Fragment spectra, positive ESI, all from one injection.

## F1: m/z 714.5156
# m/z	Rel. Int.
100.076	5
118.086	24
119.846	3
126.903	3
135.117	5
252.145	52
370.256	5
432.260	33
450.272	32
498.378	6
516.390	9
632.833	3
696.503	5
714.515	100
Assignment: By mass alone: 135.117 C10H15+, 118.086 C5H12NO2+, 100.076 C5H10NO+. Formula: undetermined. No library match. RT 6.6 min.

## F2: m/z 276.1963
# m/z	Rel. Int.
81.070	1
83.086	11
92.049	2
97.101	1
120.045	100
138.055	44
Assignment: [M+H]+ of C17H25NO2; best candidate, uncertain: Menthyl anthranilate, CC1CCC(C(C)C)C(OC(=O)c2ccccc2N)C1. RT 6.7 min.
Ranked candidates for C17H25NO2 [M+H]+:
- Menthyl anthranilate, CC1CCC(C(C)C)C(OC(=O)c2ccccc2N)C1 (69%)
- Citronellyl anthranilate, CC(C)=CCCC(C)CCOC(=O)c1ccccc1N (15%)
- not listed (16%)
Peak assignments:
- 83.086 C6H11+
- 120.045 C7H6NO+
- 138.055 C7H8NO2+

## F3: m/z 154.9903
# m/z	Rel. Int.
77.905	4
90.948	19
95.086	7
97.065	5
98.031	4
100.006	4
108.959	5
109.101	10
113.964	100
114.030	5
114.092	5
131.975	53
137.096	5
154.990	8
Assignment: Reads as iron adduct ion (FeC4H7N2O+). RT 6.8 min.

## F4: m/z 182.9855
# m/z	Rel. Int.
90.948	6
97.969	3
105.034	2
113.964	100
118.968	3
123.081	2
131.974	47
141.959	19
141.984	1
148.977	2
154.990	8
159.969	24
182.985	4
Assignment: Likely inorganic or metal-containing ion. RT 6.9 min.

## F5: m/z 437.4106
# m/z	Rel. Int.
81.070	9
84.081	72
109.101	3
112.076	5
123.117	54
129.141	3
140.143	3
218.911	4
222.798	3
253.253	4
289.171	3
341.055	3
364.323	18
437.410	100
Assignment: Likely formula C27H52N2O2 ([M+H]+, ion C27H53N2O2+). RT 7.0 min.
Ranked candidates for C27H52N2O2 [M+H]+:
- CCCCCCCCCCCCCCCCC(=O)C(=O)NC1CC(C)(C)NC(C)(C)C1 (in silico) (13%)
- CCCCCCC(O)CC=CCCCCCCCC(=O)NC1CC(C)(C)NC(C)(C)C1 (in silico) (7%)
- not listed (80%)
Peak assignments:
- 81.070 C6H9+
- 84.081 C5H10N+
- 109.101 C8H13+
- 112.076 C6H10NO+
- 123.117 C9H15+
- 140.143 C9H18N+
- 253.253 C17H33O+
- 437.410 C27H53N2O2+ (precursor)

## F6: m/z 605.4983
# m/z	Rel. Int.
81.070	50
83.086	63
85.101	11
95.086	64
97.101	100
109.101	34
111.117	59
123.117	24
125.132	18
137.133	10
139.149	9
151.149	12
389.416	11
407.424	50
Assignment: [M+H]+ of C34H68O8; a weak lead is CC(O)CCCCCCCCCCCCCCCCCCCCCCCC(O)CCOC1OC(CO)C(O)C(O)C1O or something close to it. RT 7.1 min.
Ranked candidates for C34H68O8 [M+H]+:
- CC(O)CCCCCCCCCCCCCCCCCCCCCCCC(O)CCOC1OC(CO)C(O)C(O)C1O (55%)
- CC(CCCCCCCCCCCCCCCCCCCCCCCC(O)CCO)OC1OC(CO)C(O)C(O)C1O (in silico) (3%)
- not listed (42%)
Peak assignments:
- 81.070 C6H9+
- 83.086 C6H11+
- 85.101 C6H13+
- 95.086 C7H11+
- 97.101 C7H13+
- 109.101 C8H13+
- 111.117 C8H15+
- 123.117 C9H15+
- 125.132 C9H17+
- 137.133 C10H17+
- 139.149 C10H19+
- 151.149 C11H19+
- 407.424 C28H55O+

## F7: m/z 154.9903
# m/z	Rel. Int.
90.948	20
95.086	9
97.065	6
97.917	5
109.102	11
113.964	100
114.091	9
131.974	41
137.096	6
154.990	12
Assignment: Reads as iron adduct ion (FeC4H7N2O+). RT 7.3 min.

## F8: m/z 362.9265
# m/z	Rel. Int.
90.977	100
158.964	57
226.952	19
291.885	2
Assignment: Likely inorganic or metal-containing ion. RT 7.6 min.

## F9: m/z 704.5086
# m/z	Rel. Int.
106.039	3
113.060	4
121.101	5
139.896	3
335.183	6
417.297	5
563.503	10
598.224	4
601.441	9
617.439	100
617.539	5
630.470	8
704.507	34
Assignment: Formula candidates: C39H71NNaO8+ (81% of fragment height). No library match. RT 7.9 min.

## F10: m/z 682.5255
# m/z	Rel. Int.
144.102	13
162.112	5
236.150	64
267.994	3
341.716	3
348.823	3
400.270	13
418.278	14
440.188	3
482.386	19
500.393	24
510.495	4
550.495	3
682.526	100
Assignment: Tentative composition C39H72NO8+. RT 8.0 min.
Peak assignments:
- 144.102 C7H14NO2+
- 162.112 C7H16NO3+
- 236.150 C10H22NO5+
- 400.270 C21H38NO6+
- 482.386 C28H52NO5+
- 682.526 C39H72NO8+ (precursor)

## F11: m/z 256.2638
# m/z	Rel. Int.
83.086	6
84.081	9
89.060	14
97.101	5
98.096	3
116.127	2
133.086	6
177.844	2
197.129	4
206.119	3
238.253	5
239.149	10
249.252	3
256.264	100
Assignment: Tentative composition C16H34NO+. RT 8.1 min.

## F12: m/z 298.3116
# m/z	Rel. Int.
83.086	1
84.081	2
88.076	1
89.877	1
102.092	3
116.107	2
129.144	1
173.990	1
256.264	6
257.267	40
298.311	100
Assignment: Likely formula C19H39NO ([M+H]+, ion C19H40NO+). RT 8.2 min.

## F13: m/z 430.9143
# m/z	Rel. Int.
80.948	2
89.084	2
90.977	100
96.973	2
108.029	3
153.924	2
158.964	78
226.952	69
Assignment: Reads as salt cluster ion (C6H6O12Na7+). RT 8.3 min.

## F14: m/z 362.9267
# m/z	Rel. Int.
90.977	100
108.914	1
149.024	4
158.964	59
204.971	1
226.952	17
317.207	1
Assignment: Reads as salt cluster ion (C5H5O10Na6+). RT 8.7 min.

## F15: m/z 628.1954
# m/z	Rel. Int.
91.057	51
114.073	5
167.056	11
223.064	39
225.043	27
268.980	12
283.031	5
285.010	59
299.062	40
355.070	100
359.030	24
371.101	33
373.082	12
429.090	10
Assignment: Likely siloxane background ion. RT 8.7 min.

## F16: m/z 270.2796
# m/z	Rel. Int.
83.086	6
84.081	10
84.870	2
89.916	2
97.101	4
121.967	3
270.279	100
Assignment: Likely formula C17H35NO ([M+H]+, ion C17H36NO+). RT 8.7 min.
Peak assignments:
- 83.086 C6H11+
- 84.081 C5H10N+
- 97.101 C7H13+
- 270.279 C17H36NO+ (precursor)

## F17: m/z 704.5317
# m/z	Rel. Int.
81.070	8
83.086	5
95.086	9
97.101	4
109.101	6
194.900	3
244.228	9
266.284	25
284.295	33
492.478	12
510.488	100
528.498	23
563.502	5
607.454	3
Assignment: [M+H]+ of C38H73NO10; a weak lead is Alpha-Galactouronosylceramide II, CCCCCCCCCCCCCCCC(O)C(COC1OC(C(=O)O)C(O)C(O)C1O)NC(=O)C(O)CCCCCCCCCCCC or something close to it. Class: Sphingolipids. RT 8.7 min.
Ranked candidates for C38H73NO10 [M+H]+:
- Alpha-Galactouronosylceramide II, CCCCCCCCCCCCCCCC(O)C(COC1OC(C(=O)O)C(O)C(O)C1O)NC(=O)C(O)CCCCCCCCCCCC (56%)
- not listed (44%)
Peak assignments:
- 81.070 C6H9+
- 83.086 C6H11+
- 95.086 C7H11+
- 109.101 C8H13+
- 244.228 C14H30NO2+
- 266.284 C18H36N+
- 284.295 C18H38NO+
- 492.478 C32H62NO2+
- 510.488 C32H64NO3+
- 528.498 C32H66NO4+

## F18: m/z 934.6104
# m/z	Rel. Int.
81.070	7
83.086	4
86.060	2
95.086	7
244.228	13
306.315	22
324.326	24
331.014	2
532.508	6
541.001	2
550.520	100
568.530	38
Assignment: By mass alone: 95.086 C7H11+, 81.070 C6H9+. Formula: undetermined. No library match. RT 9.0 min.

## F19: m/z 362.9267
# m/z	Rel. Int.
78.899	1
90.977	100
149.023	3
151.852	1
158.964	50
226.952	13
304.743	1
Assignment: Reads as salt cluster ion (C5H5O10Na6+). RT 9.0 min.

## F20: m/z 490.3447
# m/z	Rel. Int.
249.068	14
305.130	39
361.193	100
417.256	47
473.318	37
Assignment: Tentative composition C29H49NO3P+. RT 9.0 min.
Ranked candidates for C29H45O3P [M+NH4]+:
- bis(2,4-ditert-butylphenyl) methyl phosphite, COP(Oc1ccc(C(C)(C)C)cc1C(C)(C)C)Oc1ccc(C(C)(C)C)cc1C(C)(C)C (30%)
- CC(C)(C)c1ccc(OP(C)(=O)Oc2ccc(C(C)(C)C)cc2C(C)(C)C)c(C(C)(C)C)c1 (11%)
- not listed (59%)
Peak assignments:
- 249.068 C13H14O3P+
- 305.130 C17H22O3P+
- 361.193 C21H30O3P+
- 417.256 C25H38O3P+ (C4H11N lost)
- 473.318 C29H46O3P+ (NH3 lost)

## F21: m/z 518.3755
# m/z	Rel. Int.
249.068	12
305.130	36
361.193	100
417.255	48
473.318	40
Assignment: Mass differences fit C2H7N to 473.318. Formula candidates: C31H53NO3P+ (100% of fragment height). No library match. RT 9.0 min.

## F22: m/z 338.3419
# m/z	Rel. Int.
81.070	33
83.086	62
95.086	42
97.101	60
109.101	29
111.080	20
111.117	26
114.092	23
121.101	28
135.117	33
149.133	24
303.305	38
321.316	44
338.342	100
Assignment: Likely formula C22H43NO ([M+H]+, ion C22H44NO+). RT 9.1 min.
Peak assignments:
- 81.070 C6H9+
- 83.086 C6H11+
- 95.086 C7H11+
- 97.101 C7H13+
- 109.101 C8H13+
- 111.080 C7H11O+
- 111.117 C8H15+
- 114.092 C6H12NO+
- 121.101 C9H13+
- 135.117 C10H15+
- 149.133 C11H17+
- 303.305 C22H39+ (H2O + NH3 lost)
- 321.316 C22H41O+ (NH3 lost)
- 338.342 C22H44NO+ (precursor)

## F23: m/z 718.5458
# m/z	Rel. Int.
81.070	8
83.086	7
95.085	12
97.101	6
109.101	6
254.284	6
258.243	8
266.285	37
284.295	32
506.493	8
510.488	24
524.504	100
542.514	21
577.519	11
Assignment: [M+H]+ of C39H75NO10; a weak lead is CCCCCCCCCCCCCCCC(O)C(COC1OC(C(=O)O)C(O)C(O)C1O)NC(=O)C(O)CCCCCCCCCCCCC or something close to it. RT 9.1 min.
Ranked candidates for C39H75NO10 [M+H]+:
- CCCCCCCCCCCCCCCC(O)C(COC1OC(C(=O)O)C(O)C(O)C1O)NC(=O)C(O)CCCCCCCCCCCCC (52%)
- not listed (48%)
Peak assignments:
- 81.070 C6H9+
- 83.086 C6H11+
- 95.085 C7H11+
- 97.101 C7H13+
- 109.101 C8H13+
- 254.284 C17H36N+
- 258.243 C15H32NO2+
- 266.285 C18H36N+
- 284.295 C18H38NO+
- 506.493 C33H64NO2+
- 510.488 C32H64NO3+
- 524.504 C33H66NO3+
- 542.514 C33H68NO4+
- 577.519 C37H69O4+

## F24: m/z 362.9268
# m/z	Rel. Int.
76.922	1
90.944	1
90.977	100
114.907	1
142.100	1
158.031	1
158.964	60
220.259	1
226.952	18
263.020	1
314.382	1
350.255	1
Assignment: Likely inorganic or metal-containing ion. RT 9.3 min.

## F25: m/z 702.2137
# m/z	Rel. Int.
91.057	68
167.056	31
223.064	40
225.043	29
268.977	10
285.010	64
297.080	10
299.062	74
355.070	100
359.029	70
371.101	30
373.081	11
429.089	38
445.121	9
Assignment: Likely siloxane background ion. RT 9.6 min.

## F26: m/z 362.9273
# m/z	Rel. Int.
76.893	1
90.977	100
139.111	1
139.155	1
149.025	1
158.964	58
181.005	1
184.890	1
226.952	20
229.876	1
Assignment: Reads as salt cluster ion (C5H5O10Na6+). RT 9.7 min.

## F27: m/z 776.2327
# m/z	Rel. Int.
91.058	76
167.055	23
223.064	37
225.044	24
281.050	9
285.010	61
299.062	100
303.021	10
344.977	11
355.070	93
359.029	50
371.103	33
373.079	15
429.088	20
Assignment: Likely siloxane background ion. RT 10.3 min.

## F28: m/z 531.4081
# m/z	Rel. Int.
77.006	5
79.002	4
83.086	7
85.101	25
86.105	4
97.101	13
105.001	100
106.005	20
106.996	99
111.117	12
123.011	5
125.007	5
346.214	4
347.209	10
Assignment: Likely formula C30H58O5S ([M+H]+, ion C30H59O5S+). Class: Carboxylic acids and derivatives. RT 10.4 min.
Ranked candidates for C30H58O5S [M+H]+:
- Didodecyl 3,3'-sulphinylbispropionate, CCCCCCCCCCCCOC(=O)CC[S+]([O-])CCC(=O)OCCCCCCCCCCCC (27%)
- CCCCCCCCCCCCOC(=O)CCSCCC(=O)OCCCCCCCCCCCCO (in silico) (6%)
- not listed (67%)
Peak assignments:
- 77.006 C2H5OS+
- 79.002 CH3O4+
- 83.086 C6H11+
- 85.101 C6H13+
- 97.101 C7H13+
- 105.001 C3H5O2S+
- 111.117 C8H15+
- 123.011 C3H7O3S+

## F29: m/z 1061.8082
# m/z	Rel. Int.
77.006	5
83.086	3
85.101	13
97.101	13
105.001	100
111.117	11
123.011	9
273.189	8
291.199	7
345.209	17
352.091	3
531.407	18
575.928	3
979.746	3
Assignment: Tentative composition C60H117O10S2+. RT 10.4 min.
Ranked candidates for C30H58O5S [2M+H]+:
- Didodecyl 3,3'-sulphinylbispropionate, CCCCCCCCCCCCOC(=O)CC[S+]([O-])CCC(=O)OCCCCCCCCCCCC (30%)
- not listed (70%)
Peak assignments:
- 77.006 C2H5OS+
- 85.101 C6H13+
- 97.101 C7H13+
- 105.001 C3H5O2S+
- 111.117 C8H15+
- 123.011 C3H7O3S+
- 273.189 C15H29O2S+
- 291.199 C15H31O3S+
- 345.209 C18H33O4S+

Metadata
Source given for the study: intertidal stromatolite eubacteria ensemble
Acquired on: Q Exactive
Preparation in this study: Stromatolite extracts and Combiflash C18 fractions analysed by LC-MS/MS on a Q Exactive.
This injection: setting: intertidal pool
Title: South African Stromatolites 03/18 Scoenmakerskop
